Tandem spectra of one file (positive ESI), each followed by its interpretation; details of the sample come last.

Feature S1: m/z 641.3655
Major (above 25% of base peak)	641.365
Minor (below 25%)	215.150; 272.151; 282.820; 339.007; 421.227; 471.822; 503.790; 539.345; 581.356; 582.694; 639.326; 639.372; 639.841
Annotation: Composition C32H58KO10+; not identified further. Another ion of the same compound would help confirm this. RT 13.4 min.

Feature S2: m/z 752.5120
Major (above 25% of base peak)	752.513 [C38H74NO13+ precursor]
Minor (below 25%)	89.055; 121.064; 133.083; 150.061; 165.090; 177.111; 233.189; 234.189; 277.214 [C18H29O2+]; 278.211 [C17H28NO2+]; 581.363; 735.490 [C38H71O13+ loss of NH3]; 736.485 [C37H70NO13+ loss of CH4]
Annotation: Ion formula probably C38H74NO13+. RT 13.5 min.

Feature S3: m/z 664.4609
Major (above 25% of base peak)	664.462 [C34H66NO11+ precursor]
Minor (below 25%)	89.055; 121.061; 133.083; 147.079 [C10H11O+]; 165.090; 177.111; 221.135; 233.188; 277.215 [C18H29O2+]; 278.218; 647.434 [C34H63O11+ loss of NH3]; 648.437; 649.441
Annotation: Tentatively Oxtoxynol-10, CC(C)(C)CC(C)(C)c1ccc(OCCOCCOCCOCCOCCOCCOCCOCCOCCOCCO)cc1 (C34H62O11, [M+NH4]+). Likely class: Benzene and substituted derivatives. RT 13.5 min.
Candidates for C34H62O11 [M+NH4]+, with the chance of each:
  Oxtoxynol-10, CC(C)(C)CC(C)(C)c1ccc(OCCOCCOCCOCCOCCOCCOCCOCCOCCOCCO)cc1 0.60
  CCCCCCCCc1ccc(OCCOCCOCCOCCOCCOCCOCCOCCOCCOCCO)cc1 0.10
  CCCCCC(C)(C)c1ccc(OCCOCCOCCOCCOCCOCCOCCOCCOCCOCCO)cc1 0.04
  none of these 0.26

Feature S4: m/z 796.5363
Major (above 25% of base peak)	796.537 [C40H78NO14+ precursor]
Minor (below 25%)	87.042; 89.055; 121.063; 133.082; 233.190; 234.195; 277.215 [C18H29O2+]; 625.374 [C30H57O13+ loss of C10H21NO]; 625.403; 626.395; 627.385; 779.506 [C40H75O14+ loss of NH3]; 780.514 [C39H74NO14+ loss of CH4]
Annotation: Composition C40H78NO14+; not identified further. A better scan would help confirm this. RT 13.5 min.

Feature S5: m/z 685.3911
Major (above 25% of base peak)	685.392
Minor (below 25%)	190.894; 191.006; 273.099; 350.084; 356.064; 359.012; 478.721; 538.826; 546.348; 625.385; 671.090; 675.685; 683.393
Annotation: Composition C34H62KO11+; not identified further. Another ion of the same compound would help confirm this. RT 13.6 min.

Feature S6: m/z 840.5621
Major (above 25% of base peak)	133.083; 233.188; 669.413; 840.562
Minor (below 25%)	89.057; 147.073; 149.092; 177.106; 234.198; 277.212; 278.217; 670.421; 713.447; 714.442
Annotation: Ion formula probably C42H82NO15+. A better scan would help confirm this. Some main peaks are unassigned, so the spectrum may be mixed. RT 13.6 min.

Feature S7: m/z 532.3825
Major (above 25% of base peak)	515.358 [C28H51O8+ loss of NH3]; 532.384 [C28H54NO8+ precursor]
Minor (below 25%)	89.056; 121.061; 133.083; 165.089; 177.111; 233.188; 277.215 [C18H29O2+ from *CCOCCOc1ccc(C(C)(C)CC(C)(C)C)cc1]; 403.231 [C20H35O8+ from *c1ccc(OCCOCCOCCOCCOCCOCCOCCO)cc1]; 516.363
Annotation: [M+NH4]+ of C28H50O8, probably CC(C)(C)CC(C)(C)c1ccc(OCCOCCOCCOCCOCCOCCOCCO)cc1. Likely class: Benzene and substituted derivatives. RT 13.6 min.
Candidates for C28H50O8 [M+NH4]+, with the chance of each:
  CC(C)(C)CC(C)(C)c1ccc(OCCOCCOCCOCCOCCOCCOCCO)cc1 0.76
  CCCCCC(C)(C)c1ccc(OCCOCCOCCOCCOCCOCCOCCO)cc1 0.04
  none of these 0.20

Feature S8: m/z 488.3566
Major (above 25% of base peak)	359.205 [C18H31O7+ from *c1ccc(OCCOCCOCCOCCOCCOCCO)cc1]; 471.331 [C26H47O7+ loss of NH3]; 488.358 [C26H50NO7+ precursor]
Minor (below 25%)	89.056; 121.061; 133.083; 147.078; 165.088; 177.110; 209.119; 233.189; 277.215; 321.242; 472.331
Annotation: [M+NH4]+ of C26H46O7, probably CC(C)(C)CC(C)(C)c1ccc(OCCOCCOCCOCCOCCOCCO)cc1. Likely class: Benzene and substituted derivatives. A better scan would help confirm this. RT 13.7 min.
Candidates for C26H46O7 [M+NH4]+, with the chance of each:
  CC(C)(C)CC(C)(C)c1ccc(OCCOCCOCCOCCOCCOCCO)cc1 0.73
  none of these 0.27

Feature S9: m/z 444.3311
Major (above 25% of base peak)	315.178 [C16H27O6+ from *c1ccc(OCCOCCOCCOCCOCCO)cc1]; 427.304 [C24H43O6+ loss of NH3]; 444.332 [C24H46NO6+ precursor]
Minor (below 25%)	89.055; 121.060; 133.082; 147.079 [C10H11O+]; 165.088; 209.117 [C12H17O3+]; 233.195; 277.212; 316.180; 428.316; 429.306
Annotation: [M+NH4]+ of C24H42O6, probably CC(C)(C)CC(C)(C)c1ccc(OCCOCCOCCOCCOCCO)cc1. Likely class: Benzene and substituted derivatives. A better scan would help confirm this. RT 13.7 min.
Candidates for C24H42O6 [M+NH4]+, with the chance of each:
  CC(C)(C)CC(C)(C)c1ccc(OCCOCCOCCOCCOCCO)cc1 0.72
  none of these 0.28

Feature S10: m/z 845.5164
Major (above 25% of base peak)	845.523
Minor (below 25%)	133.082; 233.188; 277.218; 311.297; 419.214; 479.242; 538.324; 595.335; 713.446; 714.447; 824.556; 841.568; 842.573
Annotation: Ion formula probably C42H78NaO15+. Another ion of the same compound would help confirm this. RT 13.7 min.

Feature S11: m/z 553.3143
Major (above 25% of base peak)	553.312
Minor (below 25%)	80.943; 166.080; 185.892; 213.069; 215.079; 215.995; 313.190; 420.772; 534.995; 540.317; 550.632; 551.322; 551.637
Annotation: Composition C28H50KO8+; not identified further. Another ion of the same compound would help confirm this. RT 13.8 min.

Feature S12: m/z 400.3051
Major (above 25% of base peak)	271.153 [C14H23O5+ loss of C8H19N]; 383.278 [C22H39O5+ loss of NH3]; 400.306 [C22H42NO5+ precursor]
Minor (below 25%)	89.056; 133.083; 165.086; 209.122; 272.155; 384.285
Annotation: Tentatively Triton X-45(n=4), CC(C)(C)CC(C)(C)c1ccc(OCCOCCOCCOCCO)cc1 (C22H38O5, [M+NH4]+). Likely class: Benzene and substituted derivatives. A better scan would help confirm this. RT 13.8 min.
Candidates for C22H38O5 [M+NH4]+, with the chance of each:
  Triton X-45(n=4), CC(C)(C)CC(C)(C)c1ccc(OCCOCCOCCOCCO)cc1 0.52
  none of these 0.48

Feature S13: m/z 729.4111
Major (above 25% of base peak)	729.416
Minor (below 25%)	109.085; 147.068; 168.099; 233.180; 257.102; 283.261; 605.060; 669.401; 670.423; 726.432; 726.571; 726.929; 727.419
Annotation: Composition C36H66KO12+; not identified further. Another ion of the same compound would help confirm this. RT 13.8 min.

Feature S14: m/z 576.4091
Major (above 25% of base peak)	559.383 [C30H55O9+ loss of NH3]; 576.409
Minor (below 25%)	89.055; 121.061; 133.083; 165.089; 177.109; 233.189; 234.190; 277.215 [C18H29O2+ from *CCOCCOc1ccc(C(C)(C)CC(C)(C)C)cc1]; 321.243; 447.260 [C22H39O9+ from *c1ccc(OCCOCCOCCOCCOCCOCCOCCOCCO)cc1]; 560.385; 561.384
Annotation: [M+NH4]+ of C30H54O9, probably Anapoe-X-114, CC(C)(C)CC(C)(C)c1ccc(OCCOCCOCCOCCOCCOCCOCCOCCO)cc1. Likely class: Benzene and substituted derivatives. RT 13.8 min.
Candidates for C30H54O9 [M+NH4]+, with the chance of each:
  Anapoe-X-114, CC(C)(C)CC(C)(C)c1ccc(OCCOCCOCCOCCOCCOCCOCCOCCO)cc1 0.74
  CCCCCCCCc1ccc(OCCOCCOCCOCCOCCOCCOCCOCCO)cc1 0.04
  none of these 0.22

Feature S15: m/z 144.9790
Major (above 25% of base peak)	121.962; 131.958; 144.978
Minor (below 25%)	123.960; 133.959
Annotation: Likely inorganic or metal-containing ion. A better scan would help confirm this. RT 13.8 min.

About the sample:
Acquired on: maXis 4G
Run details: run type: blank
Title: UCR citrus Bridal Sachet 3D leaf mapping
